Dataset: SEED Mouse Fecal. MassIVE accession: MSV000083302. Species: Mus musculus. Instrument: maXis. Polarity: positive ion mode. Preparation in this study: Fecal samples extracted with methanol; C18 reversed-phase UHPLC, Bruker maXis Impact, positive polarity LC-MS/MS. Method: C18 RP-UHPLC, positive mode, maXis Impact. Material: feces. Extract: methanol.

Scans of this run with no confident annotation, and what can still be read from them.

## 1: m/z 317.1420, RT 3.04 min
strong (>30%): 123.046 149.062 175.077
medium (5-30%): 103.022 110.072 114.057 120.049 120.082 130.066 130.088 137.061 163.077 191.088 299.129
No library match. Formula: undetermined. Losses from the precursor: H2O to 299.129. Small ions: 114.057 C5H8NO2+.

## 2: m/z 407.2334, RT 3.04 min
strong (>30%): 136.076 [C8H10NO+] 302.189 [C17H24N3O2+ (C3H7NO3 lost)] 361.227 [C19H29N4O3+ (CH2O2 lost)] 407.233 [precursor]
medium (5-30%): 84.082 [C5H10N+] 86.097 [C5H12N+] 129.105 [C6H13N2O+] 130.086 [C6H12NO2+] 146.098 [C10H12N+] 191.121 219.114 [C12H15N2O2+ (C8H16N2O3 lost)] 263.141 [C14H19N2O3+ (C6H12N2O2 lost)] 328.206 [C19H26N3O2+ (CH5NO3 lost)] 362.222
Ion formula probably C20H31N4O5+.

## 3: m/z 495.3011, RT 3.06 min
strong (>30%): 495.301 [precursor]
medium (5-30%): 112.114 [C7H14N+] 155.120 [C8H15N2O+] 225.094 [C15H13O2+] 350.179 [C22H24NO3+ (C6H15N3O lost)] 421.217 [C25H29N2O4+ (C3H10N2 lost)] 452.259 [C26H34N3O4+ (C2H5N lost)] 466.275 [C27H36N3O4+ (CH3N lost)] 467.277 478.275 [C28H36N3O4+ (NH3 lost)]
weak (<5%): 100.077 [C5H10NO+] 129.140 [C7H17N2+] 253.089 [C16H13O3+] 479.278
Likely formula C28H38N4O4 ([M+H]+, ion C28H39N4O4+). Class: Macrolactams.
Chance of each structure for C28H38N4O4 [M+H]+: O=C1CC2NCCCNCCCCN(CCCN1)C(=O)CCc1ccc(O)c(c1)Oc1ccc2cc1 (in silico), p=17%; not listed, p=83%

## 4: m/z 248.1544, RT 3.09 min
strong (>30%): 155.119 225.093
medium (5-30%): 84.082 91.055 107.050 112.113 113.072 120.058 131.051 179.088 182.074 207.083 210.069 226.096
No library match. Formula: undetermined. Small ions: 113.072 C5H9N2O+, 112.113 C7H14N+, 84.082 C5H10N+.

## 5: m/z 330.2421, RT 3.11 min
strong (>30%): 72.082 [C4H10N+] 171.150 [C9H19N2O+ (C7H13NO3 lost)]
medium (5-30%): 86.097 [C5H12N+] 110.071 [C5H8N3+] 120.082 [C8H10N+] 121.066 [C8H9O+] 123.046 [C7H7O2+] 132.104 [C6H14NO2+ (C10H18N2O2 lost)] 149.060 [C9H9O2+ (C7H23N3O2 lost)] 172.153 173.131 [C8H17N2O2+ (C8H15NO2 lost)] 199.148 [C15H19+ (CH13N3O4 lost)] 225.095 231.173 [C11H23N2O3+ (C5H9NO lost)]
Likely formula C16H31N3O4 ([M+H]+, ion C16H32N3O4+). A better scan would help confirm this.

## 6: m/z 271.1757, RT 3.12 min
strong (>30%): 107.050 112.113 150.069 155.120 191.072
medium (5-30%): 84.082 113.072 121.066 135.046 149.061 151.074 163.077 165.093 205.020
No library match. Formula: undetermined. Small ions: 113.072 C5H9N2O+, 112.113 C7H14N+, 84.082 C5H10N+. Often a marker: 84.082 (lysine or pipecolate immonium); isomers are possible.

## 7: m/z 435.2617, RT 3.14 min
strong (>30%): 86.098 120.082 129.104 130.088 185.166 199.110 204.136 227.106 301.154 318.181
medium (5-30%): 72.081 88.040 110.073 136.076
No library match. Formula: undetermined. Small ions: 88.040 C3H6NO2+, 86.098 C5H12N+, 72.081 C4H10N+. Often a marker: 86.098 (leucine or isoleucine immonium); isomers are possible.

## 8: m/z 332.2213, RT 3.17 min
strong (>30%): 86.098 [C5H12N+] 173.130 [C8H17N2O2+ (C7H13NO3 lost)]
medium (5-30%): 123.045 [C7H7O2+] 128.109 [C7H14NO+] 149.062 [C9H9O2+ (C6H21N3O3 lost)] 161.061 [C10H9O2+ (C5H21N3O3 lost)] 174.135 279.104
weak (<5%): 87.056 110.073 145.066 [C10H9O+ (C5H21N3O4 lost)] 179.073 [C10H11O3+ (C5H19N3O2 lost)] 187.079
[M+H]+ of C15H29N3O5; a weak lead is Ser-Ile-Leu, CCC(C)C(NC(=O)C(N)CO)C(=O)NC(CC(C)C)C(=O)O or something close to it. Class: Carboxylic acids and derivatives.
Chance of each structure for C15H29N3O5 [M+H]+: Ser-Ile-Ile, CCC(C)C(NC(=O)C(NC(=O)C(N)CO)C(C)CC)C(=O)O, p=16%; Ser-Ile-Leu, CCC(C)C(NC(=O)C(N)CO)C(=O)NC(CC(C)C)C(=O)O, p=10%; Ser-Leu-Leu, CC(C)CC(NC(=O)C(CC(C)C)NC(=O)C(N)CO)C(=O)O, p=4%; Ser-Leu-Ile, CCC(C)C(NC(=O)C(CC(C)C)NC(=O)C(N)CO)C(=O)O, p=4%; not listed, p=66%

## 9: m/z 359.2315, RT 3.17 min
strong (>30%): 86.098 [C5H12N+] 141.104 [C7H13N2O+] 155.120 [C8H15N2O+] 183.114 [C9H15N2O2+ (C7H16N2O3 lost)] 200.141 [C9H18N3O2+ (C7H13NO3 lost)]
medium (5-30%): 98.026 [C4H4NO2+] 120.082 [C8H10N+] 132.102 [C6H14NO2+] 136.076 [C8H10NO+] 166.090 182.083 [C9H12NO3+ (C7H19N3O2 lost)] 200.095 201.141 229.159
[M+H]+ of C16H30N4O5; a weak lead is Asn-Ile-Leu, CCC(C)C(NC(=O)C(N)CC(N)=O)C(=O)NC(CC(C)C)C(=O)O or something close to it. Class: Polypeptides.

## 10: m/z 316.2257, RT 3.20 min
strong (>30%): 86.098 [C5H12N+] 157.135 [C8H17N2O+ (C7H13NO3 lost)] 180.082
medium (5-30%): 109.102 [C8H13+] 110.072 [C5H8N3+] 111.047 120.082 [C8H10N+ (C7H20N2O4 lost)] 130.067 [C9H8N+ (C6H22N2O4 lost)] 144.084 146.061 [C9H8NO+ (C6H22N2O3 lost)] 156.080 [C11H10N+ (C4H20N2O4 lost)] 188.072 223.100 224.109
Ion formula probably C15H30N3O4+. A better scan would help confirm this.

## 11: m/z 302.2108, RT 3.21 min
strong (>30%): 86.098 [C5H12N+] 143.119 [C7H15N2O+ (C7H13NO3 lost)]
medium (5-30%): 132.104 [C6H14NO2+ (C8H14N2O2 lost)] 171.115 [C8H15N2O2+ (C6H13NO2 lost)] 189.125 [C8H17N2O3+ (C6H11NO lost)]
weak (<5%): 87.101 110.073 [C5H8N3+ (C9H20O4 lost)] 120.083 144.124 213.044 231.059
Ion formula probably C14H28N3O4+.

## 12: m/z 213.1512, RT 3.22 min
strong (>30%): 93.071 [C7H9+ (C5H12O3 lost)] 135.118 [C10H15+ (C2H6O3 lost)]
medium (5-30%): 79.056 [C6H7+ (C6H14O3 lost)] 91.055 [C7H7+ (C5H14O3 lost)] 97.066 [C6H9O+ (C6H12O2 lost)] 107.087 [C8H11+ (C4H10O3 lost)] 133.103 [C10H13+ (C2H8O3 lost)] 136.122 149.133 [C11H17+ (CH2O2 + H2O lost)]
weak (<5%): 81.070 [C6H9+ (C6H12O3 lost)] 83.050 [C5H7O+ (C7H14O2 lost)] 105.071 [C8H9+ (C4H12O3 lost)] 159.117 177.130
Ion formula C12H21O3+; adduct and structure open. A better scan would help confirm this.
Chance of each structure for C12H20O3 [M+H]+: Dihydrojasmonic Acid, CCCCCC1C(=O)CCC1CC(=O)O, p=17%; not listed, p=83%

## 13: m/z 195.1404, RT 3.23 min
strong (>30%): 135.118 [C10H15+ (C2H4O2 lost)]
medium (5-30%): 77.040 [C6H5+ (C6H14O2 lost)] 79.056 [C6H7+ (C6H12O2 lost)] 81.070 [C6H9+ (C6H10O2 lost)] 83.051 91.056 [C7H7+ (C5H12O2 lost)] 93.071 [C7H9+ (C5H10O2 lost)] 95.050 [C6H7O+ (C6H12O lost)] 105.072 [C8H9+ (C4H10O2 lost)] 107.050 [C7H7O+ (C5H12O lost)] 107.086 [C8H11+ (C4H8O2 lost)] 133.103 [C10H13+ (C2H6O2 lost)] 135.046 136.122
Ion formula probably C12H19O2+. A better scan would help confirm this.
Chance of each structure for C12H20O3 [M+H-H2O]+: CC(=O)OC1CC(C(C)(C)O)CC=C1C, p=15%; (2-hydroxy-2-methyl-5-prop-1-en-2-ylcyclohexyl) acetate, C=C(C)C1CCC(C)(O)C(OC(C)=O)C1, p=10%; not listed, p=75%

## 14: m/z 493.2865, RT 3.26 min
strong (>30%): 265.091 493.286 [precursor]
medium (5-30%): 86.099 [C5H12N+] 112.113 [C7H14N+] 136.077 [C8H10NO+] 155.119 [C8H15N2O+] 214.195 215.140 [C10H19N2O3+] 229.157 229.206 [C11H25N4O+] 251.073 [C16H11O3+] 266.095 279.137 464.261 [C27H34N3O4+ (CH3N lost)]
[M+H]+ of C28H36N4O4; a weak lead is O=C1CC2NCCCNCCCCN(CCCN1)C(=O)C1c3c(cccc32)OC1c1ccc(O)cc1 or something close to it.
Chance of each structure for C28H36N4O4 [M+H]+: O=C1C2c3cc(ccc3OC2c2ccc(O)cc2)C2CC(O)=NCCCN1CCCCNCCCN2, p=27%; O=C1CC2NCCCNCCCCN(CCCN1)C(=O)C=Cc1ccc(O)c(c1)Oc1ccc2cc1, p=15%; O=C1CC2NCCCNCCCCN(CCCN1)C(=O)C1c3c(cccc32)OC1c1ccc(O)cc1, p=14%; not listed, p=44%

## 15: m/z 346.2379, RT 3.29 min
strong (>30%): 86.098 [C5H12N+] 132.103 [C6H14NO2+] 187.147 233.151 [C10H21N2O4+ (C6H11NO lost)]
medium (5-30%): 74.061 [C3H8NO+] 84.082 [C5H10N+] 110.073 [C5H8N3+] 120.082 [C8H10N+] 130.065 [C9H8N+] 133.104 142.124 [C8H16NO+] 152.107 [C9H14NO+ (C7H18N2O4 lost)] 169.134 [C9H17N2O+ (C7H15NO4 lost)] 215.140 [C10H19N2O3+ (C6H13NO2 lost)]
[M+H]+ of C16H31N3O5; a weak lead is Thr-Leu-Ile, CCC(C)C(NC(=O)C(CC(C)C)NC(=O)C(N)C(C)O)C(=O)O or something close to it. Class: Polypeptides.

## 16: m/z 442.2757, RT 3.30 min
strong (>30%): 206.120 [C12H16NO2+]
medium (5-30%): 107.051 [C7H7O+] 205.137 [C12H17N2O+] 207.124 220.136 [C13H18NO2+] 276.211 [C16H26N3O+ (C9H10O3 lost)] 277.195 294.221 425.250 [C25H33N2O4+ (NH3 lost)] 442.276 [precursor]
weak (<5%): 72.082 [C4H10N+] 149.062 [C9H9O2+] 223.147
Likely formula C25H35N3O4 ([M+H]+, ion C25H36N3O4+). Class: Phenols.
Chance of each structure for C25H35N3O4 [M+H]+: NCCCCN(CCCNC(=O)CCc1ccc(O)cc1)C(=O)CCc1ccc(O)cc1 (in silico), p=11%; O=C(CCc1ccc(O)cc1)NCCCCNCCCNC(=O)CCc1ccc(O)cc1 (in silico), p=5%; not listed, p=84%

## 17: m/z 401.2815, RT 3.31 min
strong (>30%): 86.098 [C5H12N+] 143.120 [C7H15N2O+] 171.115 [C8H15N2O2+] 187.147 [C9H19N2O2+]
medium (5-30%): 72.082 [C4H10N+] 101.072 [C4H9N2O+] 110.071 [C5H8N3+] 116.072 [C5H10NO2+] 120.083 [C8H10N+] 132.104 [C6H14NO2+] 142.124 [C8H16NO+] 159.095 215.141 [C10H19N2O3+ (C9H18N2O2 lost)] 231.173
Ion formula probably C19H37N4O5+.

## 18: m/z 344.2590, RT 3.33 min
strong (>30%): 86.098 [C5H12N+] 185.168 [C10H21N2O+ (C7H13NO3 lost)] 229.158
medium (5-30%): 70.067 [C4H8N+] 72.082 [C4H10N+] 110.073 [C5H8N3+] 120.082 [C8H10N+] 132.104 [C6H14NO2+] 183.151 [C10H19N2O+ (C7H15NO3 lost)] 211.148 [C16H19+ (CH15N3O4 lost)] 230.161 245.189 [C12H25N2O3+ (C5H9NO lost)]
weak (<5%): 129.105 187.149 [C14H19+ (C3H15N3O4 lost)]
Ion formula probably C17H34N3O4+. A better scan would help confirm this.
Chance of each structure for C17H33N3O4 [M+H]+: Leu-Val-Ile, CCC(C)C(NC(=O)C(NC(=O)C(N)CC(C)C)C(C)C)C(=O)O, p=11%; Leu-Val-Leu, CC(C)CC(N)C(=O)NC(C(=O)NC(CC(C)C)C(=O)O)C(C)C, p=5%; Val-Ile-Leu, CCC(C)C(NC(=O)C(N)C(C)C)C(=O)NC(CC(C)C)C(=O)O, p=5%; Val-Ile-Ile, CCC(C)C(NC(=O)C(NC(=O)C(N)C(C)C)C(C)CC)C(=O)O, p=4%; not listed, p=75%

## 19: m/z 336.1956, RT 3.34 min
strong (>30%): 86.098 [C5H12N+] 120.083 [C8H10N+] 166.089 175.042 175.125 [C11H15N2+ (C6H11NO4 lost)] 320.200
medium (5-30%): 70.066 [C4H8N+] 72.081 [C4H10N+] 84.082 [C5H10N+] 110.075 136.077 [C8H10NO+] 161.110 177.105 [C10H13N2O+ (C7H13NO3 lost)] 223.107 [C11H15N2O3+ (C6H11NO lost)]
Ion formula probably C17H26N3O4+.
Chance of each structure for C17H25N3O4 [M+H]+: Leu-Gly-Phe, CC(C)CC(N)C(=O)NCC(=O)NC(Cc1ccccc1)C(=O)O, p=37%; Gly-Leu-Phe, CC(C)CC(NC(=O)CN)C(=O)NC(Cc1ccccc1)C(=O)O, p=8%; Ile-Gly-Phe, CCC(C)C(N)C(=O)NCC(=O)NC(Cc1ccccc1)C(=O)O, p=4%; not listed, p=51%

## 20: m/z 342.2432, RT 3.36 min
strong (>30%): 229.158
medium (5-30%): 70.066 [C4H8N+] 84.083 [C5H10N+] 86.098 [C5H12N+] 107.051 [C7H7O+] 110.072 [C5H8N3+] 120.083 [C8H10N+] 136.078 [C8H10NO+] 147.092 [C9H11N2+ (C8H21NO4 lost)] 183.151 [C10H19N2O+ (C7H13NO3 lost)] 211.147 230.162 298.075 340.229
Likely formula C17H31N3O4 ([M+H]+, ion C17H32N3O4+). A better scan would help confirm this.
Chance of each structure for C17H31N3O4 [M+H]+: diprotin A, CCC(C)C(N)C(=O)N1CCCC1C(=O)NC(C(=O)O)C(C)CC, p=18%; Leu-Pro-Ile, CCC(C)C(NC(=O)C1CCCN1C(=O)C(N)CC(C)C)C(=O)O, p=5%; Ile-Pro-Leu, CCC(C)C(N)C(=O)N1CCCC1C(=O)NC(CC(C)C)C(=O)O, p=3%; not listed, p=74%

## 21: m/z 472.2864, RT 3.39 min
strong (>30%): 72.082 [C4H10N+] 86.098 [C5H12N+] 120.082 [C8H10N+] 173.094 [C7H13N2O3+] 206.121 236.132 472.286 [precursor]
medium (5-30%): 110.072 [C5H8N3+] 136.078 [C8H10NO+] 137.061 [C8H9O2+] 229.157 235.148 277.195 396.189
Likely formula C26H37N3O5 ([M+H]+, ion C26H38N3O5+). A better scan would help confirm this.

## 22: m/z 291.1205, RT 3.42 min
strong (>30%): 144.083 [C10H10N+ (C5H9NO2S lost)] 170.099
medium (5-30%): 118.067 [C8H8N+ (C7H11NO2S lost)] 130.067 [C9H8N+ (C6H11NO2S lost)] 145.087 146.062 150.056 [C8H8NO2+ (C7H11NS lost)] 155.075 156.083 [C11H10N+ (C4H9NO2S lost)] 168.082 [C12H10N+ (C3H9NO2S lost)] 169.089 171.102 180.083 188.073
Likely formula C15H18N2O2S ([M+H]+, ion C15H19N2O2S+).
Chance of each structure for C15H18N2O2S [M+H]+: CSCCC1NC(C(=O)O)Cc2c1[nH]c1ccccc21 (in silico), p=18%; not listed, p=82%

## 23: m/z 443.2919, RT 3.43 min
strong (>30%): 86.098 [C5H12N+] 120.083 [C8H10N+] 187.147 [C9H19N2O2+]
medium (5-30%): 70.067 [C4H8N+] 110.072 [C5H8N3+] 116.072 [C5H10NO2+] 129.105 157.136 [C8H17N2O+] 188.149 197.128 [C10H17N2O2+] 206.120 [C12H16NO2+] 215.142 229.158 243.135 [C11H19N2O4+]
Ion formula probably C21H39N4O6+. A better scan would help confirm this.

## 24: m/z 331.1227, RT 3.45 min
strong (>30%): 123.046 [C7H7O2+] 149.062 [C9H9O2+ (C9H10O4 lost)]
medium (5-30%): 120.082 121.066 [C8H9O+] 128.072 150.065 152.072 159.060 161.062 [C10H9O2+ (C8H10O4 lost)] 165.058 170.084 249.096 280.077 295.099 [C18H15O4+ (2 H2O lost)]
Ion formula probably C18H19O6+. A better scan would help confirm this.

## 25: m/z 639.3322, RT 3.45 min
strong (>30%): 120.082 [C8H10N+] 263.143 265.158 293.153 295.170 313.181 [C20H25O3+] 323.166 [C21H23O3+]
medium (5-30%): 116.072 [C5H10NO2+] 207.116 [C16H15+] 279.138 331.192 341.175 440.224 [C17H34N3O10+ (C13H13NO lost)] 470.235 [C18H36N3O11+ (C12H11N lost)]
Ion formula probably C30H47N4O11+.
Chance of each structure for C30H46N4O11 [M+H]+: CC(C)CC(NC(=O)C(NCC(=O)C(O)C(O)C(O)CO)C(C)O)C(=O)NC(Cc1ccccc1)C(=O)N1CCCC1C(=O)O (in silico), p=14%; not listed, p=86%

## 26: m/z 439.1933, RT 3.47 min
strong (>30%): 201.058 256.064 [C14H10NO4+ (C10H17NO2 lost)] 323.096 422.165 [C24H24NO6+ (NH3 lost)]
medium (5-30%): 120.082 [C8H10N+] 147.046 [C9H7O2+] 202.062 206.119 [C12H16NO2+] 291.070 297.116 298.113 324.098 423.171 439.192 [precursor]
Likely formula C24H26N2O6 ([M+H]+, ion C24H27N2O6+).

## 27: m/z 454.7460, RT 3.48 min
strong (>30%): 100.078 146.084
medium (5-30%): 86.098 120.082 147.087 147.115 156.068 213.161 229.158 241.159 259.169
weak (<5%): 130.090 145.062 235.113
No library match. Formula: undetermined. Small ions: 100.078 C5H10NO+, 86.098 C5H12N+. Often a marker: 86.098 (leucine or isoleucine immonium); isomers are possible.

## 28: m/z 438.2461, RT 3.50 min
strong (>30%): 147.046 [C9H7O2+] 204.105 [C12H14NO2+] 292.207
medium (5-30%): 119.052 148.050 203.120 [C12H15N2O+] 205.108 221.132 [C17H17+] 275.180 293.209 438.246 [precursor]
weak (<5%): 218.121 274.196 276.185
[M+H]+ of C25H31N3O4; best candidate, uncertain: Dicoumaroyl Spermidine, O=C(C=Cc1ccc(O)cc1)NCCCCNCCCNC(=O)C=Cc1ccc(O)cc1.
Chance of each structure for C25H31N3O4 [M+H]+: Dicoumaroyl Spermidine, O=C(C=Cc1ccc(O)cc1)NCCCCNCCCNC(=O)C=Cc1ccc(O)cc1, p=51%; O=C1CC(c2ccc(O)cc2)NCCCN(C(=O)C=Cc2ccc(O)cc2)CCCCN1, p=9%; O=C1CC(c2ccc(O)cc2)NCCCCN(C(=O)C=Cc2ccc(O)cc2)CCCN1 (in silico), p=3%; not listed, p=37%

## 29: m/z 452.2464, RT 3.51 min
strong (>30%): 100.077 [C5H10NO+] 146.084 [C6H12NO3+]
medium (5-30%): 86.097 [C5H12N+] 110.072 [C5H8N3+] 120.082 [C8H10N+] 130.068 [C9H8N+] 136.078 [C8H10NO+] 156.068 [C7H10NO3+] 166.089 173.095 213.162 [C11H21N2O2+] 229.160 [C16H21O+] 259.169 329.121
Likely formula C22H33N3O7 ([M+H]+, ion C22H34N3O7+). Class: Carboxylic acids and derivatives.
